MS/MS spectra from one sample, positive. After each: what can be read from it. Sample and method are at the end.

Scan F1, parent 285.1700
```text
(81.0701 346) C6H9+
(95.0857 482) C7H11+ (C8H14O5 lost)
(107.0855 237) C8H11+ (C7H14O5 lost)
(109.1013 261) C8H13+ (C7H12O5 lost)
(119.0856 308) C9H11+ (C6H14O5 lost)
(133.1014 277) C10H13+ (C5H12O5 lost)
(147.1170 225) C11H15+ (C4H10O5 lost)
(149.0599 609) C9H9O2+ (C6H16O3 lost)
(150.0633 734)
(167.1070 375) C10H15O2+ (C5H10O3 lost)
(169.0860 251) C9H13O3+ (C6H12O2 lost)
(169.1013 222) C13H13+ (C2H12O5 lost)
(179.1437 262) C12H19O+ (C3H6O4 lost)
(183.1169 999) C14H15+ (CH10O5 lost)
(189.1641 243) C14H21+ (CH4O5 lost)
(197.1328 298)
(211.1118 359)
(211.1330 263) C12H19O3+ (C3H6O2 lost)
(225.1288 608)
(225.1671 263)
(253.0976 334)
(253.1225 284)
```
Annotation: Ion C15H25O5+, likely [M+H]+ of C15H24O5; structure open. (p = 0.75). Retention 9.9 min.

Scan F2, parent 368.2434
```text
(107.0857 386) C8H11+
(109.1012 398) C8H13+
(119.0856 447) C9H11+
(121.1013 343) C9H13+
(135.0805 359) C9H11O+
(167.0706 358) C9H11O3+
(171.1171 358) C13H15+ (C7H19NO5 lost)
(191.1067 343) C12H15O2+ (C8H19NO3 lost)
(199.1123 346) C14H15O+ (C6H19NO4 lost)
(227.1075 398)
(231.1381 392)
(245.1538 585)
(259.1332 999)
(273.1849 495) C18H25O2+ (C2H9NO3 lost)
(277.1800 489) C17H25O3+ (C3H9NO2 lost)
(287.1278 463)
(291.1595 462) C17H23O4+ (C3H11NO lost)
(301.1802 809) C19H25O3+ (CH9NO2 lost)
(319.1541 662)
(319.1907 947) C19H27O4+ (CH7NO lost)
(333.2063 602) C20H29O4+ (H2O + NH3 lost)
(351.2169 814) C20H31O5+ (NH3 lost)
```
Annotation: Ion C20H34NO5+, likely [M+NH4]+ of C20H30O5; structure open. (p = 0.99). Retention 9.8 min.

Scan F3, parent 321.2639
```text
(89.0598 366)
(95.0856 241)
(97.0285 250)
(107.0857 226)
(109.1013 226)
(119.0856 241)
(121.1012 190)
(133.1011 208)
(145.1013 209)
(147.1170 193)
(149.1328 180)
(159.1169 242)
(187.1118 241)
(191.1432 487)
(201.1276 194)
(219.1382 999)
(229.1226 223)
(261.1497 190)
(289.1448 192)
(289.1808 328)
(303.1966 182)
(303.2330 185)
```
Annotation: Ion formula C17H37O5+; adduct and structure open. This scan alone may not settle the call. Retention 9.9 min.

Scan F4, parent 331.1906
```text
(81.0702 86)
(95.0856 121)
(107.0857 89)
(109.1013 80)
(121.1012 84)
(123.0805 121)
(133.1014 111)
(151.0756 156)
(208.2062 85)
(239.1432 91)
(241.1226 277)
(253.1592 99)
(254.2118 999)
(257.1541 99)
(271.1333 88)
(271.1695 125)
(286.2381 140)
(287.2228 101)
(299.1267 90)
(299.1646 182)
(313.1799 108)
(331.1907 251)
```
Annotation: Ion formula C20H27O4+; adduct and structure open. Retention 9.8 min.

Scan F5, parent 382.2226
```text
(89.0599 658) C4H9O2+
(95.0856 274) C7H11+
(107.0857 277) C8H11+
(119.0857 303) C9H11+
(133.0861 384) C6H13O3+
(145.1015 279) C11H13+
(165.1277 632) C11H17O+
(173.1329 261) C13H17+
(209.1539 419) C13H21O2+ (C7H11NO4 lost)
(233.1174 377) C14H17O3+ (C6H15NO3 lost)
(239.1488 332) C10H23O6+ (C10H9N lost)
(245.1541 314) C16H21O2+ (C4H11NO4 lost)
(255.1385 335) C17H19O2+ (C3H13NO4 lost)
(273.1490 589) C17H21O3+ (C3H11NO3 lost)
(281.2479 999)
(287.1645 454) C18H23O3+ (C2H9NO3 lost)
(301.1440 418) C18H21O4+ (C2H11NO2 lost)
(305.1749 387) C18H25O4+ (C2H7NO2 lost)
(315.1593 355) C19H23O4+ (CH9NO2 lost)
(333.1698 777) C19H25O5+ (CH7NO lost)
(333.2068 316)
(365.1951 302)
```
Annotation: Best ion formula, uncertain: C20H32NO6+. (p = 0.90). Retention 9.9 min.

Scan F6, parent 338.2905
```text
(85.1014 166) C6H13+
(89.0599 999)
(107.0703 54) C4H11O3+
(107.0856 43) C8H11+
(109.1012 53) C8H13+
(133.0861 458)
(151.0966 69) C6H15O4+ (C11H25NO lost)
(177.1124 107)
(187.1120 50)
(195.1229 515) C8H19O5+ (C9H21N lost)
(201.1278 43)
(215.2002 45)
(229.1229 64)
(261.1489 103)
(271.1693 54)
(289.1440 58)
(289.1800 59)
(303.1960 61)
(321.1699 80)
(321.2060 54)
(321.2644 459) C17H37O5+ (NH3 lost)
```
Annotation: [M+NH4]+ of C17H36O5; a weak lead is 2-[2-[2-(2-nonoxyethoxy)ethoxy]ethoxy]ethanol, CCCCCCCCCOCCOCCOCCOCCO or something close to it. Class: Organooxygen compounds. (p = 0.51). Retention 9.9 min.
Candidates for C17H36O5 [M+NH4]+, with the chance of each: 2-[2-[2-(2-nonoxyethoxy)ethoxy]ethoxy]ethanol, CCCCCCCCCOCCOCCOCCOCCO 34%; none of these 66%

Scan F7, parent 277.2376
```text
(85.1014 202) C6H13+ (C9H20O4 lost)
(89.0599 999)
(107.0704 42) C4H11O3+ (C11H22O lost)
(133.0861 195)
(137.0599 181)
(139.0391 48)
(151.0967 320) C6H15O4+ (C9H18 lost)
(171.1170 60)
(199.1119 62)
(203.1067 60)
(217.1229 135)
(217.1580 55)
(245.1174 70)
(245.1538 111)
```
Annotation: Ion C15H33O4+, likely [M+H]+ of C15H32O4; structure open. This scan alone may not settle the call. (p = 0.84). Retention 9.9 min.
Candidates for C15H32O4 [M+H]+, with the chance of each: 2-[2-(2-nonoxyethoxy)ethoxy]ethanol, CCCCCCCCCOCCOCCOCCO 15%; none of these 85%

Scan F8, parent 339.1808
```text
(81.0701 346) C6H9+
(93.0700 387) C7H9+
(105.0700 933) C8H9+
(107.0856 417) C8H11+
(119.0857 410) C9H11+
(123.0804 346) C8H11O+
(133.1013 401) C10H13+
(145.1012 507) C11H13+ (C7H14O6 lost)
(151.0755 505) C9H11O2+ (C9H16O4 lost)
(159.1170 583) C12H15+ (C6H12O6 lost)
(163.0756 635) C10H11O2+ (C8H16O4 lost)
(165.0912 439) C10H13O2+ (C8H14O4 lost)
(173.0962 600) C12H13O+ (C6H14O5 lost)
(187.1119 932) C13H15O+ (C5H12O5 lost)
(205.1224 610) C13H17O2+ (C5H10O4 lost)
(215.1070 940)
(219.1382 575) C14H19O2+ (C4H8O4 lost)
(229.1227 415) C15H17O2+ (C3H10O4 lost)
(233.1167 593) C14H17O3+ (C4H10O3 lost)
(247.1327 999) C15H19O3+ (C3H8O3 lost)
(275.1282 851) C16H19O4+ (C2H8O2 lost)
(307.1543 579) C17H23O5+ (CH4O lost)
```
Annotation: Ion C18H27O6+, likely [M+H]+ of C18H26O6; structure open. (p = 0.86). Retention 9.7 min.

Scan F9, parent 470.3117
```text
(79.0546 583) C6H7+
(81.0701 679) C6H9+
(83.0494 692) C5H7O+
(89.0599 627)
(95.0492 583) C6H7O+
(95.0856 999) C7H11+
(105.0699 600) C8H9+
(107.0857 749) C8H11+
(109.0649 676) C7H9O+
(109.1013 959) C8H13+
(119.0857 739) C9H11+
(131.0857 585) C10H11+
(133.1012 660) C10H13+
(135.0805 766) C9H11O+
(145.1015 584) C11H13+
(149.0964 714) C10H13O+
(159.0805 590) C11H11O+
(161.0962 608) C11H13O+
(173.0963 597) C12H13O+
(177.0913 637) C11H13O2+
(183.1016 752) C10H15O3+
(417.2676 617)
```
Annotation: Ion C25H44NO7+, likely [M+NH4]+ of C25H40O7; structure open. (p = 0.87). Retention 9.7 min.

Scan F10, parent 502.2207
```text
(81.0701 242) C6H9+
(93.0700 280) C7H9+
(95.0493 416) C6H7O+
(95.0856 262) C7H11+
(97.0649 213) C6H9O+
(105.0700 288) C8H9+
(107.0856 317) C8H11+
(109.0650 296) C7H9O+
(119.0856 312) C9H11+
(121.0652 219) C8H9O+
(121.1014 217) C9H13+
(123.0806 217) C8H11O+
(133.1013 237) C10H13+
(135.0441 263) C8H7O2+
(135.0805 361) C9H11O+
(139.0756 214) C8H11O2+
(145.1013 248) C11H13+
(153.0553 247) C8H9O3+
(159.0809 229) C11H11O+
(173.0960 217) C12H13O+
(375.1361 267) C21H24ClO4+ (C3H13NO4 lost)
(421.1411 999) C22H26ClO6+ (C2H11NO2 lost)
```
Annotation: Ion C24H37ClNO8+, likely [M+NH4]+ of C24H33ClO8; structure open. (p = 0.75). Retention 10.0 min.

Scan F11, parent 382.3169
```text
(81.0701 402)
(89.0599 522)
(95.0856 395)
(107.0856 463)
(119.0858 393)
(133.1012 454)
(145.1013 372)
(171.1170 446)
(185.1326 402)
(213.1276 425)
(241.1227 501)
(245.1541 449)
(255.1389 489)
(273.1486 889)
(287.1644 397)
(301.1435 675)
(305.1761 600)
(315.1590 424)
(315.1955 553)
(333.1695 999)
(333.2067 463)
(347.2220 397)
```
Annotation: Ion formula C19H44NO6+; adduct and structure open. This scan alone may not settle the call. Much of the strong signal is not assigned to this ion. Retention 9.9 min.

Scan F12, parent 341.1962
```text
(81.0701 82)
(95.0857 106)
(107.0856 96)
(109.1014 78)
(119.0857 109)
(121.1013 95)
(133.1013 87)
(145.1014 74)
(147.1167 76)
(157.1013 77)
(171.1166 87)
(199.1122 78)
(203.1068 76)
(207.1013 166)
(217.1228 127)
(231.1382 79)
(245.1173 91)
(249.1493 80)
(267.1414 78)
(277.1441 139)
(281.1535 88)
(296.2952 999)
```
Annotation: Best ion formula, uncertain: C18H29O6+. Another ion of the same compound would help confirm this. Retention 9.9 min.

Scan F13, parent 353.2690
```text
(81.0702 258) C6H9+
(85.1014 999) C6H13+
(93.0700 250) C7H9+
(95.0856 312) C7H11+
(105.0700 252) C8H9+
(107.0856 293) C8H11+
(109.1013 286) C8H13+
(119.0856 326) C9H11+
(121.1013 223) C9H13+
(131.0857 221) C10H11+
(133.1012 222) C10H13+
(145.1013 276) C11H13+
(147.1170 182) C11H15+
(159.1171 316) C12H15+ (C9H22O4 lost)
(161.1327 245) C12H17+ (C9H20O4 lost)
(173.1326 357) C13H17+ (C8H20O4 lost)
(185.1325 214) C14H17+ (C7H20O4 lost)
(187.1481 254) C14H19+ (C7H18O4 lost)
(243.1382 184)
(287.2371 282) C20H31O+ (CH6O3 lost)
(299.2368 215) C21H31O+ (3 H2O lost)
(317.2469 318) C21H33O2+ (2 H2O lost)
```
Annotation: Ion C21H37O4+, likely [M+H]+ of C21H36O4; structure open. (p = 0.89). Retention 9.7 min.

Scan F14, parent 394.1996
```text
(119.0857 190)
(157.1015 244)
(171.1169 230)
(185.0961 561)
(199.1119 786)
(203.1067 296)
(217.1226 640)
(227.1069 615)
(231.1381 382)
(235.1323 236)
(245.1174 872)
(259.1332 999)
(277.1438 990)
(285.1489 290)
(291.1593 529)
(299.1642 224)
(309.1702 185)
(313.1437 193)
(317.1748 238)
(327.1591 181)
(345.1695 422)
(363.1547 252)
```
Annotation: Probably not a sample metabolite as such: calcium adduct ion, CaC15H34N2O7+. (p = 0.59). Retention 9.9 min.

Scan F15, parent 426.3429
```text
(81.0701 503) C6H9+
(89.0599 999) C4H9O2+
(93.0700 320) C7H9+
(95.0857 502) C7H11+
(107.0857 398) C8H11+
(109.1012 328) C8H13+
(119.0856 314) C9H11+
(121.1013 400) C9H13+
(123.1169 246) C9H15+
(133.0862 471) C6H13O3+
(133.1012 297) C10H13+
(135.0805 248) C9H11O+
(145.1014 278) C11H13+
(257.1540 245)
(285.1487 275)
(299.1641 391)
(307.2634 659) C20H35O2+ (CH13NO5 lost)
(317.1751 316)
(327.1589 255)
(345.1700 418)
(359.1852 311)
(377.1960 582)
```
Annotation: Ion C21H48NO7+, likely [M+NH4]+ of C21H44O7; structure open. Class: Organooxygen compounds. This scan alone may not settle the call. (p = 0.88). Retention 9.9 min.
Candidates for C21H44O7 [M+NH4]+, with the chance of each: CCCCCCCCCOCCOCCOCCOCCOCCOCCO 18%; none of these 82%

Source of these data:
Source given for the study: Ocean Environmental Samples
Instrument: Q Exactive
Sample metadata: method: Q Exactive
Data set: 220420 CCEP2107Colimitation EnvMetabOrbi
